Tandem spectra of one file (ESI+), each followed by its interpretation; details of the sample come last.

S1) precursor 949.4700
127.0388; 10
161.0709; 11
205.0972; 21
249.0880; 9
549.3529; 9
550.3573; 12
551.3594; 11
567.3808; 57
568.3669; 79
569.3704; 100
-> Small ions: 127.0388 C6H7O3+. Retention time: 870 s.

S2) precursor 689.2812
212.1079; 4
241.1339; 10 [C15H17N2O+]
254.1051; 22 [C15H14N2O2+•]
267.1128; 100 [C16H15N2O2+]
284.1154; 11 [C16H16N2O3+•]
285.1234; 28 [C16H17N2O3+]
299.1386; 9 [C17H19N2O3+]
326.0900; 5
339.0967; 17 [C18H15N2O5+]
399.1188; 9 [C20H19N2O7+]
-> Ion formula probably C36H41N4O10+. Estimated probability 0.69. Retention time: 871 s.

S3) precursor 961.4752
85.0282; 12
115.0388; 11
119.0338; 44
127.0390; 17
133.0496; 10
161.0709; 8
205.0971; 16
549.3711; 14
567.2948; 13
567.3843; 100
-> Small ions: 133.0496 C5H9O4+, 127.0390 C6H7O3+, 119.0338 C4H7O4+, 115.0388 C5H7O3+, 85.0282 C4H5O2+. Retention time: 875 s.

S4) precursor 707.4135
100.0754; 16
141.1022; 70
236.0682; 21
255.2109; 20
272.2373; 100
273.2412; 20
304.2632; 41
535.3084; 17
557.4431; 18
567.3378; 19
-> Small ions: 141.1022 C7H13N2O+, 100.0754 C5H10NO+. Retention time: 876 s.

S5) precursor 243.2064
57.0696; 5 [C4H9+]
70.0285; 8 [C3H4NO+]
114.0547; 100 [C5H8NO2+]
156.1381; 16 [C9H18NO+ (loss of C4H9NO)]
226.0808; 10
-> [M+H]+ of C13H26N2O2; best candidate, uncertain: N,N-dibutylmorpholine-4-carboxamide, CCCCN(CCCC)C(=O)N1CCOCC1. Class: Oxazinanes. Estimated probability 0.52. Retention time: 878 s.
Chance of each structure for C13H26N2O2 [M+H]+: N,N-dibutylmorpholine-4-carboxamide, CCCCN(CCCC)C(=O)N1CCOCC1 0.52; none of these 0.48

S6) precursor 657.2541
212.1070; 9 [C14H14NO+]
241.1335; 10 [C15H17N2O+]
254.1050; 32 [C15H14N2O2+•]
267.1128; 100 [C16H15N2O2+]
268.1161; 11
284.1155; 20 [C16H16N2O3+•]
285.1229; 33 [C16H17N2O3+]
326.0898; 6
339.0974; 18 [C18H15N2O5+]
399.1187; 8 [C20H19N2O7+]
-> Ion formula probably C35H37N4O9+. Class: Tetrapyrroles and derivatives. Estimated probability 0.69. Retention time: 881 s.

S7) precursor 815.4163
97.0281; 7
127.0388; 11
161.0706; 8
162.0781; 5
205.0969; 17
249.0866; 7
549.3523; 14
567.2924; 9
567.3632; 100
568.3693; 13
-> Small ions: 127.0388 C6H7O3+, 97.0281 C5H5O2+. Retention time: 886 s.

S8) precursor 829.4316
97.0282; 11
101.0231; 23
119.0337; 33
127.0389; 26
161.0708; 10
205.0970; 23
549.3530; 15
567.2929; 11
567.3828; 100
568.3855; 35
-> Small ions: 127.0389 C6H7O3+, 119.0337 C4H7O4+, 101.0231 C4H5O3+, 97.0282 C5H5O2+. Retention time: 889 s.

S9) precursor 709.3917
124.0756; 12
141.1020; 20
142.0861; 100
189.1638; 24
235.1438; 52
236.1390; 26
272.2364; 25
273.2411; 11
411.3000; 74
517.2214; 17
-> Small ions: 142.0861 C7H12NO2+, 141.1020 C7H13N2O+, 124.0756 C7H10NO+. Retention time: 894 s.

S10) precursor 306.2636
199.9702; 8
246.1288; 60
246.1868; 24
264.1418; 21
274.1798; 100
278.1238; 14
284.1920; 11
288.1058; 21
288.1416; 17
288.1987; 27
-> Ion formula probably C16H36NO4+. A better scan would help confirm this. Retention time: 895 s.

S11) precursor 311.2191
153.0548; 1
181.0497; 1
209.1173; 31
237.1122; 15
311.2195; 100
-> Ion formula probably C16H32NaO4+. Another ion of the same compound would help confirm this. Retention time: 895 s.

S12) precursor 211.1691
155.0859; 1
155.1066; 18 [C9H15O2+ (loss of C4H8)]
169.1014; 1
183.1165; 1
193.1011; 1
196.0883; 1
211.1690; 100 [C13H23O2+ (precursor)]
-> C13H23O2+; most likely C13H22O2 as [M+H]+. No structure assigned. Estimated probability 0.83. Retention time: 903 s.

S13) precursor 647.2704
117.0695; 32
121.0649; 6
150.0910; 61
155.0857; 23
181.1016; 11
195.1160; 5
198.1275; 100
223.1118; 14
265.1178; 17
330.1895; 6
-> Small ions: 155.0857 C12H11+, 150.0910 C9H12NO+, 121.0649 C8H9O+, 117.0695 C9H9+. Retention time: 903 s.

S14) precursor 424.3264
57.0332; 91 [C3H5O+]
59.0488; 37 [C3H7O+]
81.0696; 20 [C6H9+]
97.0645; 18 [C6H9O+]
99.0802; 48 [C6H11O+]
115.0752; 89 [C6H11O2+]
117.0910; 22 [C6H13O2+]
136.0755; 14
157.1223; 100 [C9H17O2+]
280.0862; 15
-> [M+NH4]+ of C21H42O7; best candidate, uncertain: C=CCOCC(C)OCC(C)OCC(C)OCC(C)OCC(C)OCC(C)O. Class: Organooxygen compounds. Estimated probability 0.61. Retention time: 908 s.
Chance of each structure for C21H42O7 [M+NH4]+: C=CCOCC(C)OCC(C)OCC(C)OCC(C)OCC(C)OCC(C)O 0.61; C=CCOC(C)COC(C)COC(C)COC(C)COC(C)COC(C)CO (in silico) 0.03; none of these 0.36

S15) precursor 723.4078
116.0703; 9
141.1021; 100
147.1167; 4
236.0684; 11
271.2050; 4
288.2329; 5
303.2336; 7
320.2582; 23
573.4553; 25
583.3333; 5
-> Small ions: 141.1021 C7H13N2O+, 116.0703 C5H10NO2+. Retention time: 911 s.

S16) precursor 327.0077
91.0541; 6 [C7H7+]
98.9840; 100
116.9945; 7
174.9924; 6
235.0874; 4
309.2249; 4
-> C9H19Cl3O4P+; most likely C9H18Cl3O4P as [M+H]+. No structure assigned. Estimated probability 0.73. Retention time: 913 s.

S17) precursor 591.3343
447.2927; 52 [C21H44NaO8+]
493.3744; 6
519.2166; 6
519.2503; 7
519.3138; 100 [C24H48NaO10+ (loss of C3H4O2)]
591.3383; 23 [C27H52NaO12+ (precursor)]
-> C27H52NaO12+; most likely C27H52O12 as [M+Na]+. No structure assigned. Another ion of the same compound would help confirm this. Estimated probability 0.87. Retention time: 913 s.

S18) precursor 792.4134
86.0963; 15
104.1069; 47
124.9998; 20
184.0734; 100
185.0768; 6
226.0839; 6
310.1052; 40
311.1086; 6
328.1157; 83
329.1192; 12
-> Small ions: 104.1069 C5H14NO+, 86.0963 C5H12N+. Retention time: 922 s.

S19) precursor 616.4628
57.0332; 7 [C3H5O+]
59.0490; 100 [C3H7O+]
115.0754; 10 [C6H11O2+]
117.0909; 65 [C6H13O2+]
122.0713; 26
184.0735; 7
283.1224; 5
-> [M+NH4]+ of C30H62O11, probably PPG (10), CC(O)COC(C)COC(C)COC(C)COC(C)COC(C)COC(C)COC(C)COC(C)COC(C)CO. Class: Organooxygen compounds. Estimated probability 0.77. Retention time: 929 s.
Chance of each structure for C30H62O11 [M+NH4]+: PPG (10), CC(O)COC(C)COC(C)COC(C)COC(C)COC(C)COC(C)COC(C)COC(C)COC(C)CO 0.77; CC(O)COC(C)COC(C)COC(C)COC(C)COCC(C)OCC(C)OCC(C)OCC(C)OCC(C)O 0.06; none of these 0.17

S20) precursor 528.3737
59.0490; 7 [C3H7O+]
73.0646; 81 [C4H9O+]
87.0438; 10 [C4H7O2+]
145.0858; 100 [C7H13O3+]
-> C25H54NO10+; most likely C25H50O10 as [M+NH4]+. No structure assigned. Estimated probability 0.84. Retention time: 930 s.

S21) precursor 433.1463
73.0648; 4 [C4H9O+]
95.0858; 4 [C7H11+]
143.0705; 4 [C7H11O3+]
167.0680; 15 [C7H12NaO3+]
289.0685; 12 [C13H14NaO6+]
333.0947; 17 [C15H18NaO7+]
433.1472; 100 [C20H26NaO9+ (precursor)]
-> Ion formula probably C20H26NaO9+. Estimated probability 0.66. Retention time: 934 s.

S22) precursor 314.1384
268.0970; 66 [C16H14NO3+ (loss of C2H6O)]
269.1003; 8
286.1075; 100 [C16H16NO4+ (loss of C2H4)]
287.1108; 12
-> [M+H]+ of C18H19NO4, probably Coumarin 314, CCOC(=O)c1cc2cc3c4c(c2oc1=O)CCCN4CCC3. Class: Coumarins and derivatives. Estimated probability 0.86. Retention time: 936 s.
Chance of each structure for C18H19NO4 [M+H]+: Coumarin 314, CCOC(=O)c1cc2cc3c4c(c2oc1=O)CCCN4CCC3 0.86; none of these 0.14

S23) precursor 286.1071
258.0771; 13
268.0964; 38 [C16H14NO3+ (loss of H2O)]
286.1042; 100 [C16H16NO4+ (precursor)]
-> [M+H]+ of C16H15NO4, probably Coumarin 343, O=C(O)c1cc2cc3c4c(c2oc1=O)CCCN4CCC3. Estimated probability 0.71. Retention time: 939 s.
Chance of each structure for C16H15NO4 [M+H]+: Coumarin 343, O=C(O)c1cc2cc3c4c(c2oc1=O)CCCN4CCC3 0.71; none of these 0.29

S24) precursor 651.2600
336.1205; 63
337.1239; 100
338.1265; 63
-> Candidate ion formulas, none certain: C27H43N2O16+, score 0.20. Retention time: 940 s.

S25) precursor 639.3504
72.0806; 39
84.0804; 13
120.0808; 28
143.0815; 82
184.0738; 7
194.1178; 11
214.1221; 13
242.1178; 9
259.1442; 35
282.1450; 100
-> Small ions: 143.0815 C6H11N2O2+, 120.0808 C8H10N+, 84.0804 C5H10N+, 72.0806 C4H10N+. Retention time: 950 s.

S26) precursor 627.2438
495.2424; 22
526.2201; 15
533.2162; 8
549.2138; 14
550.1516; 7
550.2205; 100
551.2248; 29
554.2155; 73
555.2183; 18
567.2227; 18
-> Mass differences fit C2H4O2 to 567.2227. Retention time: 957 s.

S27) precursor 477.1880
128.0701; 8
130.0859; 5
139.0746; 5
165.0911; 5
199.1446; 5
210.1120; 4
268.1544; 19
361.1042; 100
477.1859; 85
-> Small ions: 130.0859 C6H12NO2+, 128.0701 C6H10NO2+. Retention time: 958 s.

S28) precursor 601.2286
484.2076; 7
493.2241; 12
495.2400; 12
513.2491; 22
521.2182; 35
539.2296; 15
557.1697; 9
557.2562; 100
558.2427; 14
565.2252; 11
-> Ion formula probably C32H33N4O8+. A better scan would help confirm this. Much of the strong signal is not assigned to this ion. Retention time: 970 s.

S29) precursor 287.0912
105.0333; 28 [C7H5O+]
147.0805; 9 [C10H11O+]
209.0445; 100 [C10H9O5+ (loss of C6H6)]
227.0703; 7 [C14H11O3+ (loss of C2H4O2)]
245.1537; 15
287.0892; 50 [C16H15O5+ (precursor)]
-> [M+H]+ of C16H14O5; best candidate, uncertain: methyl 2-(4-benzoyl-3-hydroxyphenoxy)acetate, COC(=O)COc1ccc(C(=O)c2ccccc2)c(O)c1. Class: Benzene and substituted derivatives. Estimated probability 0.63. Retention time: 972 s.
Chance of each structure for C16H14O5 [M+H]+: methyl 2-(4-benzoyl-3-hydroxyphenoxy)acetate, COC(=O)COc1ccc(C(=O)c2ccccc2)c(O)c1 0.63; none of these 0.37

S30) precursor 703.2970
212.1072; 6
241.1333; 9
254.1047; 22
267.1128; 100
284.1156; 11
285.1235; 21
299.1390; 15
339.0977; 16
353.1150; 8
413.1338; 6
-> Candidate ion formulas, none certain: C37H43N4O10+, score 0.13. Retention time: 973 s.

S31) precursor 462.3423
86.0962; 4 [C5H12N+]
104.1069; 100 [C5H14NO+]
132.1019; 28 [C6H14NO2+]
462.3425; 45 [C24H48NO7+ (precursor)]
-> [M+H]+ of C24H47NO7; a weak lead is LDGCC 14:0, CCCCCCCCCCCCCC(=O)OCC(O)COC(OCC[N+](C)(C)C)C(=O)[O-] or something close to it. Estimated probability 0.63. Retention time: 977 s.
Chance of each structure for C24H47NO7 [M+H]+: LDGCC 14:0, CCCCCCCCCCCCCC(=O)OCC(O)COC(OCC[N+](C)(C)C)C(=O)[O-] 0.63; none of these 0.37

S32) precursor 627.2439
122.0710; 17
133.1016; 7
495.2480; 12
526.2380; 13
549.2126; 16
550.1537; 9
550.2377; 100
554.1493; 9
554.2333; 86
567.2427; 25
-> Small ions: 122.0710 C6H8N3+. Retention time: 978 s.

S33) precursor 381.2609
171.0629; 42 [C6H12NaO4+]
173.0785; 7 [C6H14NaO4+]
381.2614; 100 [C20H38NaO5+ (precursor)]
-> Ion formula probably C20H38NaO5+. Estimated probability 0.65. Retention time: 982 s.

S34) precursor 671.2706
212.1074; 10 [C14H14NO+]
239.1175; 7 [C15H15N2O+]
241.1338; 7 [C15H17N2O+]
254.1051; 35 [C15H14N2O2+•]
267.1130; 100 [C16H15N2O2+]
268.1165; 8
284.1157; 25 [C16H16N2O3+•]
285.1229; 26 [C16H17N2O3+]
339.0978; 16 [C18H15N2O5+]
353.1130; 7 [C19H17N2O5+]
-> Ion formula probably C36H39N4O9+. Estimated probability 0.58. Retention time: 990 s.

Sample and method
Source given for the study: environmental samples
Instrument: Q Exactive
Preparation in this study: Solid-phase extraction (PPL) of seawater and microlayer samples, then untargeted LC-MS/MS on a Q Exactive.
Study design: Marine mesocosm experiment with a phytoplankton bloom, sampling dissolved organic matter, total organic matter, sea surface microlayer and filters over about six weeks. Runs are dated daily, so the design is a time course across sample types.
Setting: seaspray mesocosm
Material: total organic matter
Extract: solid-phase extraction (PPL)
Data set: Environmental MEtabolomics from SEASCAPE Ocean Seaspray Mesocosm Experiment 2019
